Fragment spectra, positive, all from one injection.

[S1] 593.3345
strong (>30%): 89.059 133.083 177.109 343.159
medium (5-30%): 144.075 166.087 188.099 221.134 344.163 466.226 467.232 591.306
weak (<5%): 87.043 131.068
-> C33H45N4O6+; most likely C33H44N4O6 as [M+H]+. No structure assigned. Class: Tetrapyrroles and derivatives. This scan alone may not settle the call. Elutes at 275 s.
Chance of each structure for C33H44N4O6 [M+H]+: CCC1=C(C)C(=O)NC1CC1=NC(=Cc2[nH]c(CC3NC(=O)C(CC)C3C)c(C)c2CCC(=O)O)C(CCC(=O)O)=C1C (in silico) (10%) | CCC=C(C)C(Cc1[nH]c(C=C2N=C(CC3NC(=O)C(C)=C3CC)C(C)=C2CCC(=O)O)c(CCC(=O)O)c1C)NC=O (3%) | something else (87%)

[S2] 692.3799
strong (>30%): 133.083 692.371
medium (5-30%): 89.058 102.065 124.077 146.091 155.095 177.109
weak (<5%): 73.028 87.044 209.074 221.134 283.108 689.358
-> Low-mass fragments fit 146.091 C5H12N3O2+, 87.044 C4H7O2+, 73.028 C3H5O2+. Elutes at 285 s.

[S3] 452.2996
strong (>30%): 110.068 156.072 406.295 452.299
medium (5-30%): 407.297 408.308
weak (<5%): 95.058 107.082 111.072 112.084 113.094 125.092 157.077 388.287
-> Neutral losses: CO2 to 408.308, CH2O2 to 406.295. Elutes at 296 s.

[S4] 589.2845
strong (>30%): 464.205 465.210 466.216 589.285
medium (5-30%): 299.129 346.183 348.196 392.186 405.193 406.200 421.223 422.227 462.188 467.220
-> Candidate ion formulas, none certain: C29H41N4O9+, score 0.11. Elutes at 307 s.

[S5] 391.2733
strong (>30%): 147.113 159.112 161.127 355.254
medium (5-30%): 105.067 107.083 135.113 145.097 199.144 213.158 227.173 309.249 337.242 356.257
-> Neutral losses: 2 H2O to 355.254, 3 H2O to 337.242. Elutes at 310 s.

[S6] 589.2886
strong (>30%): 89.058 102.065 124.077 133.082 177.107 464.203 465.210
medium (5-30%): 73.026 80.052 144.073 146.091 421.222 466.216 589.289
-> Low-mass fragments fit 124.077 C7H10NO+, 102.065 C3H8N3O+. Elutes at 311 s.

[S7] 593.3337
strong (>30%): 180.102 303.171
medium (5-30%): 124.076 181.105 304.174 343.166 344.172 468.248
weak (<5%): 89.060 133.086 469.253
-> [M+H]+ of C33H44N4O6; best candidate, uncertain: Urobilinogen, CCC1=C(C)C(Cc2[nH]c(Cc3[nH]c(CC4NC(=O)C(C)=C4CC)c(C)c3CCC(=O)O)c(CCC(=O)O)c2C)NC1=O. Class: Tetrapyrroles and derivatives. Elutes at 351 s.
Chance of each structure for C33H44N4O6 [M+H]+: Urobilinogen, CCC1=C(C)C(Cc2[nH]c(Cc3[nH]c(CC4NC(=O)C(C)=C4CC)c(C)c3CCC(=O)O)c(CCC(=O)O)c2C)NC1=O (65%) | CCC1=C(C)C(Cc2[nH]c(Cc3[nH]c(CC4NC(=O)C(CC)=C4C)c(C)c3CCC(=O)O)c(CCC(=O)O)c2C)NC1=O (6%) | something else (29%)

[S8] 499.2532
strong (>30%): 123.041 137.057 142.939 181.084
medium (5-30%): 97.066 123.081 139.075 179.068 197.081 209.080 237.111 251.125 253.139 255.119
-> Unknown. Elutes at 373 s.

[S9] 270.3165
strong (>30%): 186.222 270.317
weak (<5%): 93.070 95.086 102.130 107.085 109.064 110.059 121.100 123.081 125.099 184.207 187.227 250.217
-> Ion formula C18H40N+; adduct and structure open. Class: Organonitrogen compounds. This scan alone may not settle the call. Elutes at 400 s.

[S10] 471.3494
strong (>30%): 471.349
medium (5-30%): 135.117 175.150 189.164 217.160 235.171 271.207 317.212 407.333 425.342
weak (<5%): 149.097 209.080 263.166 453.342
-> Neutral losses: H2O to 453.342, CH2O2 to 425.342, CH2O2 + H2O to 407.333. [M+H]+ of C30H46O4, probably enoxolone, CC1(C(=O)O)CCC2(C)CCC3(C)C(=CC(=O)C4C5(C)CCC(O)C(C)(C)C5CCC43C)C2C1. Elutes at 439 s.
Chance of each structure for C30H46O4 [M+H]+: enoxolone, CC1(C(=O)O)CCC2(C)CCC3(C)C(=CC(=O)C4C5(C)CCC(O)C(C)(C)C5CCC43C)C2C1 (84%) | something else (16%)

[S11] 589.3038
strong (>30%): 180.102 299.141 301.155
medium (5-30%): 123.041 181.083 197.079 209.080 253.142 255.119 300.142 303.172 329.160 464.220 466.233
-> [M+H]+ of C33H40N4O6; a weak lead is C=CC1=C(C)C(Cc2[nH]c(Cc3[nH]c(C=C4NC(=O)C(C)=C4CC)c(C)c3CCC(=O)O)c(CCC(=O)O)c2C)NC1=O or something close to it. Class: Tetrapyrroles and derivatives. Elutes at 441 s.

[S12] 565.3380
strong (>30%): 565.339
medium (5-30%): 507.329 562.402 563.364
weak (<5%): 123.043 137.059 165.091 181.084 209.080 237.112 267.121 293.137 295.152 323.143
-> No confident match or formula. Elutes at 454 s.

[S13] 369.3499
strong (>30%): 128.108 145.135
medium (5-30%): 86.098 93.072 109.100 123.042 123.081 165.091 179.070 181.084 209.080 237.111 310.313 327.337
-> C22H45N2O2+; most likely C22H44N2O2 as [M+H]+. No structure assigned. Class: Carboximidic acids and derivatives. This scan alone may not settle the call. Elutes at 465 s.
Chance of each structure for C22H44N2O2 [M+H]+: CCCCCCCCCCCCCCC(=O)NCCCCCNC(C)=O (in silico) (12%) | something else (88%)

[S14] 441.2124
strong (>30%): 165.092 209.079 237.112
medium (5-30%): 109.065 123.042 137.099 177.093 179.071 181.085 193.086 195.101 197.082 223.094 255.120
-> C20H34NaO9+; most likely C20H34O9 as [M+Na]+. No structure assigned. This scan alone may not settle the call. Elutes at 478 s.

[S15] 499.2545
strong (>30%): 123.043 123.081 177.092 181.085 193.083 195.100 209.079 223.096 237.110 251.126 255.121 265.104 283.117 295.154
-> No confident match or formula. Elutes at 479 s.

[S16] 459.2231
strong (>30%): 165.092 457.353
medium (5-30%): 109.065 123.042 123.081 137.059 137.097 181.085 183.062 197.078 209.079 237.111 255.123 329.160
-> Best ion formula, uncertain: C20H36NaO10+. This ion alone may not settle the call. Elutes at 482 s.

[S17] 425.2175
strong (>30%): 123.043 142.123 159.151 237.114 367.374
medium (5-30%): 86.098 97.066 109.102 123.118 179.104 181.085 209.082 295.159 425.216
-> Low-mass fragments fit 123.118 C9H15+, 109.102 C8H13+, 97.066 C6H9O+. Elutes at 508 s.

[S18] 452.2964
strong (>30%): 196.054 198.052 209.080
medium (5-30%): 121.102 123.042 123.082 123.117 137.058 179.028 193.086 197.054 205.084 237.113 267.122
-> Low-mass fragments fit 123.117 C9H15+, 121.102 C9H13+. Elutes at 527 s.

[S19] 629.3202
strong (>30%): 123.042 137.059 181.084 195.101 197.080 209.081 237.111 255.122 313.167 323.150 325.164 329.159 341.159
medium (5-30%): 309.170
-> Unknown. Elutes at 572 s.

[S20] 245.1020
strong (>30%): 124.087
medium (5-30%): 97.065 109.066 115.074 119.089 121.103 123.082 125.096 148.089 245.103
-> Low-mass fragments fit 109.066 C7H9O+. Candidate ion formulas, none certain: C11H17O6+, score 0.68. Top candidate: [M+H]+ of C11H16O6. Elutes at 581 s.

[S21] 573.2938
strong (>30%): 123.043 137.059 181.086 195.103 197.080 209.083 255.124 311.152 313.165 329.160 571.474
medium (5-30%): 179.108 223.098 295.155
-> Unassigned. Elutes at 584 s.

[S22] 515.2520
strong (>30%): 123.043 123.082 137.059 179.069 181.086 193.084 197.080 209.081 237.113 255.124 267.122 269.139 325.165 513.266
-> Not annotated. Elutes at 591 s.

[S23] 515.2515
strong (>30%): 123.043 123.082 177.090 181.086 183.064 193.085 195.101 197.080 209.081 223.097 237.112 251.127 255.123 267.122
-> Candidate ion formulas, none certain: C25H39O11+, score 0.19. Elutes at 592 s.

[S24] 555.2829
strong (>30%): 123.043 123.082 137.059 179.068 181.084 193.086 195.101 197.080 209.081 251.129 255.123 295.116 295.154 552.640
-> Unassigned. Elutes at 593 s.

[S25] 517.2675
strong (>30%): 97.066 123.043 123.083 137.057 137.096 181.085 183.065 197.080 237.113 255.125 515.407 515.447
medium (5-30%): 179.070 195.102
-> Low-mass fragments fit 97.066 C6H9O+. Elutes at 603 s.

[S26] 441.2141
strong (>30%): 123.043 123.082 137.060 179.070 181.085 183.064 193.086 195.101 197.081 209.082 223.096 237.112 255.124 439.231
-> C20H34NaO9+; most likely C20H34O9 as [M+Na]+. No structure assigned. This scan alone may not settle the call. Elutes at 604 s.

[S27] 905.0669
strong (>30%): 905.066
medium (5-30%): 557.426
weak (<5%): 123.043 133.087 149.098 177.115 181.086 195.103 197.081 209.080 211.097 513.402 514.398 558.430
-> No confident match or formula. Elutes at 612 s.

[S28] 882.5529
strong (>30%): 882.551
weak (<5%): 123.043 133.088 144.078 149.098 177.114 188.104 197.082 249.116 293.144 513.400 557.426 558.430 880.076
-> No confident match or formula. Elutes at 612 s.

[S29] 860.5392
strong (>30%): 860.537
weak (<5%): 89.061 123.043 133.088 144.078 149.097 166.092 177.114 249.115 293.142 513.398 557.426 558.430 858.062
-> Low-mass fragments fit 149.097 C10H13O+, 89.061 C4H9O2+. Possible markers: 89.061 (polyethylene glycol unit). Elutes at 614 s.

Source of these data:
Organism: Homo sapiens
Mass spectrometer: maXis
Material: feces (swab extract)
Extract: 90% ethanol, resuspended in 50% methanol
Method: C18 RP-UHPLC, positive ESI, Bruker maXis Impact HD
Project: feeding study
MassIVE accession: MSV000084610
